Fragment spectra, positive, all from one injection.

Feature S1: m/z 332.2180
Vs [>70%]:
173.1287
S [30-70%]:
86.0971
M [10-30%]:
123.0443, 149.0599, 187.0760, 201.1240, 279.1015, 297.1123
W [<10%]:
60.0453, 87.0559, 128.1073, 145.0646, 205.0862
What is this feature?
Tentatively Ser-Ile-Ile, CCC(C)C(NC(=O)C(NC(=O)C(N)CO)C(C)CC)C(=O)O or a related isomer (C15H29N3O5, [M+H]+). Class: Carboxylic acids and derivatives. It comes off at 157 s.
Peak assignments: m/z 201.1240 C9H17N2O3+; m/z 173.1287 C8H17N2O2+; m/z 149.0599 C9H9O2+; m/z 145.0646 C10H9O+; m/z 128.1073 C7H14NO+; m/z 123.0443 C7H7O2+; m/z 87.0559 C3H7N2O+; m/z 86.0971 C5H12N+; m/z 60.0453 C2H6NO+
Possible structures for C15H29N3O5 [M+H]+ (probability): 0.09 Ser-Ile-Ile, CCC(C)C(NC(=O)C(NC(=O)C(N)CO)C(C)CC)C(=O)O; 0.04 Ser-Leu-Leu, CC(C)CC(NC(=O)C(CC(C)C)NC(=O)C(N)CO)C(=O)O; 0.03 Ser-Ile-Leu, CCC(C)C(NC(=O)C(N)CO)C(=O)NC(CC(C)C)C(=O)O; 0.84 something else

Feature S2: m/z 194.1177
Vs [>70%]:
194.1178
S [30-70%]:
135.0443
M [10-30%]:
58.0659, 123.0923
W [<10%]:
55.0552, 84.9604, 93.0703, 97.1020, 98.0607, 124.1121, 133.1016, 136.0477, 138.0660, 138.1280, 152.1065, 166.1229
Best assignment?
Tentative composition C11H16NO2+. It comes off at 163 s.
Peak assignments: m/z 194.1178 C11H16NO2+ precursor; m/z 166.1229 C10H16NO+; m/z 152.1065 C9H14NO+; m/z 138.1280 C9H16N+; m/z 135.0443 C8H7O2+; m/z 133.1016 C10H13+; m/z 124.1121 C8H14N+; m/z 98.0607 C5H8NO+; m/z 97.1020 C7H13+; m/z 93.0703 C7H9+; m/z 58.0659 C3H8N+; m/z 55.0552 C4H7+

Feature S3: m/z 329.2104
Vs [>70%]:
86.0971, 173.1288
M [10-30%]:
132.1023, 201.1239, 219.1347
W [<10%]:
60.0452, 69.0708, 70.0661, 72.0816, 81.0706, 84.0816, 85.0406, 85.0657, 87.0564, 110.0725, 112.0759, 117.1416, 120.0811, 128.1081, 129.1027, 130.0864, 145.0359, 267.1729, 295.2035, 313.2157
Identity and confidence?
Fragments with one fitting formula: 129.1027 C6H13N2O+, 120.0811 C8H10N+, 86.0971 C5H12N+, 84.0816 C5H10N+. Formula: undetermined. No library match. It comes off at 162 s.

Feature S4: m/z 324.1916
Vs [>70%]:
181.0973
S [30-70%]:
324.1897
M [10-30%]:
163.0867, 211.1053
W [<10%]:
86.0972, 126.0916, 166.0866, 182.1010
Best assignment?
Tentative formulas, best first: C16H26N3O4+ (73% of fragment height). The first would be C16H25N3O4 as [M+H]+. If C16H26N3O4+: peaks explained: 181.0973 C9H13N2O2+, 166.0866 C9H12NO2+, 163.0867 C9H11N2O+, 126.0916 C7H12NO+, 86.0972 C5H12N+. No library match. It comes off at 159 s.

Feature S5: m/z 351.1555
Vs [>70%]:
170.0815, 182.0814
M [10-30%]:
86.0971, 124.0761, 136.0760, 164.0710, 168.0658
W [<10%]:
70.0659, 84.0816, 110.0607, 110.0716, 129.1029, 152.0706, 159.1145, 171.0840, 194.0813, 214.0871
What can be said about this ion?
Fragments with one fitting formula: 170.0815 C8H12NO3+, 168.0658 C8H10NO3+, 152.0706 C8H10NO2+, 136.0760 C8H10NO+, 124.0761 C7H10NO+, 110.0607 C6H8NO+, 86.0971 C5H12N+. Tentative formulas, best first: C17H23N2O6+ (87% of fragment height). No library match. It comes off at 151 s.

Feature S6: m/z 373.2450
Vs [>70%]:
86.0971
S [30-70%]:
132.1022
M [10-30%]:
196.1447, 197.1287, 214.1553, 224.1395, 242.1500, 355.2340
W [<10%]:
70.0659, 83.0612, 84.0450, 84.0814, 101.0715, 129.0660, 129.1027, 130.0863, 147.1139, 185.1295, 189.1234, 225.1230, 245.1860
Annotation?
Tentatively Gln-Leu-Ile, CCC(C)C(NC(=O)C(CC(C)C)NC(=O)C(N)CCC(N)=O)C(=O)O or a related isomer (C17H32N4O5, [M+H]+). Class: Carboxylic acids and derivatives. It comes off at 159 s.
Peak assignments: m/z 355.2340 C17H31N4O4+; m/z 245.1860 C12H25N2O3+; m/z 242.1500 C11H20N3O3+; m/z 225.1230 C11H17N2O3+; m/z 224.1395 C11H18N3O2+; m/z 214.1553 C10H20N3O2+; m/z 197.1287 C10H17N2O2+; m/z 196.1447 C10H18N3O+; m/z 189.1234 C8H17N2O3+; m/z 185.1295 C9H17N2O2+; m/z 147.1139 C6H15N2O2+; m/z 132.1022 C6H14NO2+; m/z 130.0863 C6H12NO2+; m/z 129.1027 C6H13N2O+; m/z 129.0660 C5H9N2O2+; m/z 101.0715 C4H9N2O+; m/z 86.0971 C5H12N+; m/z 84.0814 C5H10N+; m/z 84.0450 C4H6NO+; m/z 83.0612 C4H7N2+; m/z 70.0659 C4H8N+

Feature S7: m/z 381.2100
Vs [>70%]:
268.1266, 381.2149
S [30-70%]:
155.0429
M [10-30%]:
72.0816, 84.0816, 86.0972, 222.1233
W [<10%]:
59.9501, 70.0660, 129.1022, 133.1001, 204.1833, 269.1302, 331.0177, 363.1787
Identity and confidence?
Fragments with one fitting formula: 129.1022 C6H13N2O+, 86.0972 C5H12N+. Formula: undetermined. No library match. It comes off at 157 s.

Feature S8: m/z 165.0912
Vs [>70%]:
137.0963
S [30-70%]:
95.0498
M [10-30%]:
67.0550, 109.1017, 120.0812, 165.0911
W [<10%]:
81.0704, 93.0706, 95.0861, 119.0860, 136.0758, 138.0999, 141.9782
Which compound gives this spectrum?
Losses from the precursor: CO to 137.0963. Tentative formulas, best first: C10H13O2+ (72% of fragment height). If C10H13O2+: peaks explained: 137.0963 C9H13O+, 119.0860 C9H11+, 109.1017 C8H13+, 95.0861 C7H11+, 95.0498 C6H7O+, 93.0706 C7H9+, 81.0704 C6H9+, 67.0550 C5H7+. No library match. It comes off at 150 s.

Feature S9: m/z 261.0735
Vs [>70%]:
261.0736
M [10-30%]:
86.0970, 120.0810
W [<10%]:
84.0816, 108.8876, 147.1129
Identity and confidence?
Fragments with one fitting formula: 86.0970 C5H12N+. Formula: undetermined. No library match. It comes off at 159 s.

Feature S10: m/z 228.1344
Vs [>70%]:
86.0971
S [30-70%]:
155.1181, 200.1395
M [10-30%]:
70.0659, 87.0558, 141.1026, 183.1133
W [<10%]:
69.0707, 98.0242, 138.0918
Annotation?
Tentative composition C10H18N3O3+. Another ion of the same compound would help confirm this. It comes off at 156 s.
Peak assignments: m/z 200.1395 C9H18N3O2+; m/z 183.1133 C9H15N2O2+; m/z 155.1181 C8H15N2O+; m/z 141.1026 C7H13N2O+; m/z 138.0918 C8H12NO+; m/z 98.0242 C4H4NO2+; m/z 87.0558 C3H7N2O+; m/z 86.0971 C5H12N+; m/z 70.0659 C4H8N+; m/z 69.0707 C5H9+

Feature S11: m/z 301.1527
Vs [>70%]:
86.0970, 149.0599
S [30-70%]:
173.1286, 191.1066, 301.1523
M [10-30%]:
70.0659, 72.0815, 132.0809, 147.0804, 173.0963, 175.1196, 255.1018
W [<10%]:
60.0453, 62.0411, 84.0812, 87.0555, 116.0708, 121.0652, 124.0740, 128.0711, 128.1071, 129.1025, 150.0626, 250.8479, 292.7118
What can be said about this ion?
C15H22N2NaO3+; most likely C15H22N2O3 as [M+Na]+. No structure assigned. A better scan would help confirm this. It comes off at 153 s.
Peak assignments: m/z 301.1523 C15H22N2NaO3+ precursor; m/z 191.1066 C12H15O2+; m/z 173.1286 C8H17N2O2+; m/z 173.0963 C12H13O+; m/z 149.0599 C9H9O2+; m/z 147.0804 C10H11O+; m/z 132.0809 C9H10N+; m/z 129.1025 C6H13N2O+; m/z 128.1071 C7H14NO+; m/z 128.0711 C6H10NO2+; m/z 124.0740 C5H11NNaO+; m/z 121.0652 C8H9O+; m/z 116.0708 C5H10NO2+; m/z 87.0555 C3H7N2O+; m/z 86.0970 C5H12N+; m/z 84.0812 C5H10N+; m/z 72.0815 C4H10N+; m/z 70.0659 C4H8N+; m/z 60.0453 C2H6NO+
Possible structures for C15H22N2O3 [M+Na]+ (probability): 0.33 tolycaine, CCN(CC)CC(=O)Nc1c(C)cccc1C(=O)OC; 0.67 something else

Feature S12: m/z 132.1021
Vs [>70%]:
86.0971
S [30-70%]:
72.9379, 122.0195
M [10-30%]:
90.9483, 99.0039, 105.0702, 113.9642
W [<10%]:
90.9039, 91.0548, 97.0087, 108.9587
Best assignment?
Tentatively Leucine, CC(C)CC(N)C(=O)O or a related isomer (C6H13NO2, [M+H]+). Some main peaks are unassigned, so the spectrum may be mixed. It comes off at 161 s.

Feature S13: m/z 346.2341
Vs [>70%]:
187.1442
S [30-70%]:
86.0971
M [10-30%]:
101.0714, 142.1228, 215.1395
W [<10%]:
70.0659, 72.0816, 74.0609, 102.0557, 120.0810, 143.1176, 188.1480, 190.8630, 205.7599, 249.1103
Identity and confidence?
Tentatively Thr-Leu-Ile, CCC(C)C(NC(=O)C(CC(C)C)NC(=O)C(N)C(C)O)C(=O)O or a related isomer (C16H31N3O5, [M+H]+). Class: Polypeptides. It comes off at 155 s.
Peak assignments: m/z 215.1395 C10H19N2O3+; m/z 187.1442 C9H19N2O2+; m/z 143.1176 C7H15N2O+; m/z 142.1228 C8H16NO+; m/z 120.0810 C8H10N+; m/z 102.0557 C4H8NO2+; m/z 101.0714 C4H9N2O+; m/z 86.0971 C5H12N+; m/z 74.0609 C3H8NO+; m/z 72.0816 C4H10N+; m/z 70.0659 C4H8N+
Possible structures for C16H31N3O5 [M+H]+ (probability): 0.13 Thr-Ile-Ile, CCC(C)C(NC(=O)C(NC(=O)C(N)C(C)O)C(C)CC)C(=O)O; 0.07 Thr-Ile-Leu, CCC(C)C(NC(=O)C(N)C(C)O)C(=O)NC(CC(C)C)C(=O)O; 0.05 Thr-Leu-Ile, CCC(C)C(NC(=O)C(CC(C)C)NC(=O)C(N)C(C)O)C(=O)O; 0.75 something else

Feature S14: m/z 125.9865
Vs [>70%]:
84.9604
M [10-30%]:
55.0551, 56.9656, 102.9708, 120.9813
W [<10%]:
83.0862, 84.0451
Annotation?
Reads as calcium adduct ion (CaC3H4NO2+). It comes off at 158 s.

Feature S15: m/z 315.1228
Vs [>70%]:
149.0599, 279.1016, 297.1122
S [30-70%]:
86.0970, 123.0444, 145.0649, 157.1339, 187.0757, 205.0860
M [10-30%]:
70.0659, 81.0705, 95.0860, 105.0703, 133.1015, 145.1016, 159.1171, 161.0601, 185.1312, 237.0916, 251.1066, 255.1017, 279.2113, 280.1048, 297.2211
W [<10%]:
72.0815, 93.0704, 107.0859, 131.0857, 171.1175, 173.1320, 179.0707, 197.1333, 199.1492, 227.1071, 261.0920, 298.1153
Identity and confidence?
Losses from the precursor: H2O to 297.1122, 2 H2O to 279.1016, C2H4O2 to 255.1017, CH2O2 + H2O to 251.1066. Fragments with one fitting formula: 171.1175 C13H15+, 159.1171 C12H15+, 157.1339 C8H17N2O+, 145.1016 C11H13+, 133.1015 C10H13+, 131.0857 C10H11+, 123.0444 C7H7O2+, 107.0859 C8H11+, 105.0703 C8H9+, 95.0860 C7H11+, 93.0704 C7H9+, 86.0970 C5H12N+, 81.0705 C6H9+, 72.0815 C4H10N+. Formula: undetermined. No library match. It comes off at 159 s.

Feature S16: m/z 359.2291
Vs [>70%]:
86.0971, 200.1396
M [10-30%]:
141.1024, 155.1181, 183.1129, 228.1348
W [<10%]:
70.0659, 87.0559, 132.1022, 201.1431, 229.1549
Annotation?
Tentatively Asn-Leu-Ile, CCC(C)C(NC(=O)C(CC(C)C)NC(=O)C(N)CC(N)=O)C(=O)O or a related isomer (C16H30N4O5, [M+H]+). It comes off at 155 s.
Peak assignments: m/z 229.1549 C11H21N2O3+; m/z 228.1348 C10H18N3O3+; m/z 200.1396 C9H18N3O2+; m/z 183.1129 C9H15N2O2+; m/z 155.1181 C8H15N2O+; m/z 141.1024 C7H13N2O+; m/z 132.1022 C6H14NO2+; m/z 87.0559 C3H7N2O+; m/z 86.0971 C5H12N+; m/z 70.0659 C4H8N+

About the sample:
Organism: Rattus norvegicus
Instrument: Q Exactive
Material: feces
Method: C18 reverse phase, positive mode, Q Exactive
Sleep: sleep deprivation
Extract: methanol-water methanol-water (1:1)
Time: time point 3
Latitude and longitude as deposited: 42.06 N, 87.67 W
Strain: Sprague Dawley
Treatment: control diet
Data set: ONR Primary - Stool and Plasma
Tags: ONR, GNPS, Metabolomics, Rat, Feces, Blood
